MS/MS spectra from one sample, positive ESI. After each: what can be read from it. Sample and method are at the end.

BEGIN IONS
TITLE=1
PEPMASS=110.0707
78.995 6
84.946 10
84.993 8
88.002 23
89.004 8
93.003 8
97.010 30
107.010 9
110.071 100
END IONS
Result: The ion is C5H8N3+. A better scan would help confirm this. Elutes at 539 s.

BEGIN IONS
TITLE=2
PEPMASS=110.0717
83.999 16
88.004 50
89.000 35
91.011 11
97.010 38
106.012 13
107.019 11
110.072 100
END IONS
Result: The ion is C5H8N3+. A better scan would help confirm this. Elutes at 540 s.

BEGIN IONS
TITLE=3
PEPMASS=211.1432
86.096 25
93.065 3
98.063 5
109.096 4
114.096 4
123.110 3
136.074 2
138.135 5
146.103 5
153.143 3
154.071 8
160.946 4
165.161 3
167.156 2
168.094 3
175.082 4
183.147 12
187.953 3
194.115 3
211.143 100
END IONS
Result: Mass differences fit NH3 to 194.115, CO to 183.147. The ion is C11H19N2O2+. Elutes at 547 s.

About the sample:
Organism listed for the study: Homo sapiens
Mass spectrometer: maXis
Medium: tryptic soy broth
Extract: SPE, 100% methanol elution
Material: culture supernatant
Strain: Clostridium cadaveris CC40 001C
Setting: anaerobic
Method: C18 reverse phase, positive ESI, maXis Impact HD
Project: HMP cultures full set
